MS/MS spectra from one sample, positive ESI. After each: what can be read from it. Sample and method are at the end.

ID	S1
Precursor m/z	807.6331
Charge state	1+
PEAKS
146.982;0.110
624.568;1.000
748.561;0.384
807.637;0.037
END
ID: A weak lead: SM 40:2;O2, C45H89N2O6P, [M+Na]+. Estimated probability 0.51. Retention time: 22.5 min.
Fragment ions: 807.637 C45H89N2NaO6P+ precursor; 748.561 C42H80NNaO6P+ (C3H9N lost); 624.568 C40H75NNaO2+; 146.982 C2H5NaO4P+

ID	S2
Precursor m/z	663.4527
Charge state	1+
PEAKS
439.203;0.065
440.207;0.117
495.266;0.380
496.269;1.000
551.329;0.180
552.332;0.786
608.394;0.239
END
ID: Likely Tris(2,4-di-tert-butylphenyl)phosphate, CC(C)(C)c1ccc(OP(=O)(Oc2ccc(C(C)(C)C)cc2C(C)(C)C)Oc2ccc(C(C)(C)C)cc2C(C)(C)C)c(C(C)(C)C)c1 (C42H63O4P, [M+H]+). Retention time: 21.3 min.

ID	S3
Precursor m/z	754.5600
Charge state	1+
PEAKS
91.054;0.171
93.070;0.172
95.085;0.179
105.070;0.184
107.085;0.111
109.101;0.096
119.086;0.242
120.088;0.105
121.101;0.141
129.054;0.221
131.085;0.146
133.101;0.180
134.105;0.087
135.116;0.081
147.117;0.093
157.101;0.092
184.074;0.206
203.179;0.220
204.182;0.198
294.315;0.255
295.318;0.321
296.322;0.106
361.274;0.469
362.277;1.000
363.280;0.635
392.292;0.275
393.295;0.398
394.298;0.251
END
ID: By mass alone: 157.101 C12H13+, 147.117 C11H15+, 133.101 C10H13+, 131.085 C10H11+, 129.054 C6H9O3+, 121.101 C9H13+, 119.086 C9H11+, 109.101 C8H13+, 107.085 C8H11+, 105.070 C8H9+, 95.085 C7H11+, 93.070 C7H9+, 91.054 C7H7+. Retention time: 21.9 min.

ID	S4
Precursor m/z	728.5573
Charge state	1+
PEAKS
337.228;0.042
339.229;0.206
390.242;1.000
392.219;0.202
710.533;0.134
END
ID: Best ion formula, uncertain: C41H79NO7P+. Retention time: 21.9 min.

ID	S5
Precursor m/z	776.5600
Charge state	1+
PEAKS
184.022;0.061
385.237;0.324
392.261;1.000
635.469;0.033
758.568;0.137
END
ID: Ion formula C45H79NO7P+; adduct and structure open. A better scan would help confirm this. Retention time: 21.5 min.

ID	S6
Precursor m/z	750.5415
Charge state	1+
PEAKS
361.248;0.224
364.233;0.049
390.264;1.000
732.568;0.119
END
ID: Best ion formula, uncertain: C43H77NO7P+. Class: Glycerophospholipids. Estimated probability 0.72. Retention time: 20.5 min.
Fragment ions: 390.264 C23H36NO4+

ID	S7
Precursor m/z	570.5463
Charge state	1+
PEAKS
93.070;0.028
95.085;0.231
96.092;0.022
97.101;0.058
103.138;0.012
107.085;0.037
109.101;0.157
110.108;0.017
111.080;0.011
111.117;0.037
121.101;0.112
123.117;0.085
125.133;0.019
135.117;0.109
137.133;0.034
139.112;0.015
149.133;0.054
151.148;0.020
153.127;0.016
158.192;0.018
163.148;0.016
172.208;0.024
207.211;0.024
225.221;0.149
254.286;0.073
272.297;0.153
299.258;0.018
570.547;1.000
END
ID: Best ion formula, uncertain: C35H72NO4+. A better scan would help confirm this. Estimated probability 0.77. Retention time: 22.7 min.
Fragment ions: 570.547 C35H72NO4+ precursor; 299.258 C18H35O3+; 225.221 C15H29O+; 207.211 C15H27+; 163.148 C12H19+; 153.127 C10H17O+; 151.148 C11H19+; 149.133 C11H17+; 139.112 C9H15O+; 137.133 C10H17+; 135.117 C10H15+; 125.133 C9H17+; 123.117 C9H15+; 121.101 C9H13+; 111.117 C8H15+; 111.080 C7H11O+; 109.101 C8H13+; 107.085 C8H11+; 97.101 C7H13+; 95.085 C7H11+; 93.070 C7H9+

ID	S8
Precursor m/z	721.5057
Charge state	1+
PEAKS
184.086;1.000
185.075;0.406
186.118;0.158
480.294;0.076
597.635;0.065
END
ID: Best ion formula, uncertain: C38H73O12+. A better scan would help confirm this. Some main peaks are unassigned, so the spectrum may be mixed. Retention time: 21.3 min.

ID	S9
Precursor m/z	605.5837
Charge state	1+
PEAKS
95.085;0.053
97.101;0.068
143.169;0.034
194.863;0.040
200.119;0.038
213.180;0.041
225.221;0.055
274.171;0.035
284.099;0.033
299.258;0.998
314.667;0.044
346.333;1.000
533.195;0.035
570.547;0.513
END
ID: Reads as inorganic or metal-containing ion. A better scan would help confirm this. Estimated probability 0.78. Retention time: 22.7 min.

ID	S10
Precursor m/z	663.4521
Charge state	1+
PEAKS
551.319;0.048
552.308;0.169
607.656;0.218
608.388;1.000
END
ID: Ion formula C42H64O4P+; adduct and structure open. A better scan would help confirm this. Some main peaks are unassigned, so the spectrum may be mixed. Retention time: 21.2 min.

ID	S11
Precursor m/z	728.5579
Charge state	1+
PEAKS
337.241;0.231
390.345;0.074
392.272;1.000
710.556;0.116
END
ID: Ion formula C41H79NO7P+; adduct and structure open. Class: Glycerophospholipids. A better scan would help confirm this. Estimated probability 0.95. Retention time: 22.1 min.

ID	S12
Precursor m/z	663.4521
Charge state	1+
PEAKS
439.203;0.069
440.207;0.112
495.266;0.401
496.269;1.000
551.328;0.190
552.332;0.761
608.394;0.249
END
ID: Likely Tris(2,4-di-tert-butylphenyl)phosphate, CC(C)(C)c1ccc(OP(=O)(Oc2ccc(C(C)(C)C)cc2C(C)(C)C)Oc2ccc(C(C)(C)C)cc2C(C)(C)C)c(C(C)(C)C)c1 (C42H63O4P, [M+H]+). Retention time: 21.2 min.

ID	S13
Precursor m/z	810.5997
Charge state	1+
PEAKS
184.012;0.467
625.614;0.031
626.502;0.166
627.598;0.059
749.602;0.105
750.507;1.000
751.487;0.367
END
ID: Best ion formula, uncertain: C46H85NO8P+. A better scan would help confirm this. Some main peaks are unassigned, so the spectrum may be mixed. Retention time: 21.0 min.

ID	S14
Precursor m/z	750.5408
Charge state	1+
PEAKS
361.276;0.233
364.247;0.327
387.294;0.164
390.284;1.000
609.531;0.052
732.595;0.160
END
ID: Best ion formula, uncertain: C43H77NO7P+. Retention time: 20.3 min.

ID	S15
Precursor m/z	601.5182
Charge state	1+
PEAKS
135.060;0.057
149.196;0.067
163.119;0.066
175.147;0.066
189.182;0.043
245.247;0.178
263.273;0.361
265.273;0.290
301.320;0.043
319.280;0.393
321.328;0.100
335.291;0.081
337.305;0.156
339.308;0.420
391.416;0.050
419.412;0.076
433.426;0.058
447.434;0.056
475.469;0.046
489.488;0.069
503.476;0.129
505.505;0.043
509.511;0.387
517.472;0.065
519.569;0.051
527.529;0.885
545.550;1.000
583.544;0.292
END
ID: Best ion formula, uncertain: C39H69O4+. Some main peaks are unassigned, so the spectrum may be mixed. Retention time: 22.5 min.

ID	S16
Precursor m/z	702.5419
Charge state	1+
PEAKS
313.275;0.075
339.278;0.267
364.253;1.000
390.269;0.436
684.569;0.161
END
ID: Best ion formula, uncertain: C39H77NO7P+. Class: Glycerophospholipids. A better scan would help confirm this. Estimated probability 0.82. Retention time: 21.8 min.

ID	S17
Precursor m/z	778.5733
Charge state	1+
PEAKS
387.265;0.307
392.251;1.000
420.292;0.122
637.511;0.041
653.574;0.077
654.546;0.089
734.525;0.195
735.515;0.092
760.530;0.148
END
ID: Ion formula C45H81NO7P+; adduct and structure open. Class: Glycerophospholipids. A better scan would help confirm this. Estimated probability 0.98. Retention time: 22.5 min.
Fragment ions: 734.525 C43H75O7P+•; 654.546 C42H72NO4+; 387.265 C21H40O4P+

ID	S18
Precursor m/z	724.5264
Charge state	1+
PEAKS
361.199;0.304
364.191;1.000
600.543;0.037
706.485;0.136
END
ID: Best ion formula, uncertain: C41H75NO7P+. A better scan would help confirm this. Estimated probability 0.82. Retention time: 20.4 min.
Fragment ions: 364.191 C23H26NO3+

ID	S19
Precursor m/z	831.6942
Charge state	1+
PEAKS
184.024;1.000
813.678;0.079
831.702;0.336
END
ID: Best ion formula, uncertain: C47H96N2O7P+. A better scan would help confirm this. Retention time: 22.6 min.

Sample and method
Sample origin: Homo sapiens
MS platform: LTQ Velos ETD
Sample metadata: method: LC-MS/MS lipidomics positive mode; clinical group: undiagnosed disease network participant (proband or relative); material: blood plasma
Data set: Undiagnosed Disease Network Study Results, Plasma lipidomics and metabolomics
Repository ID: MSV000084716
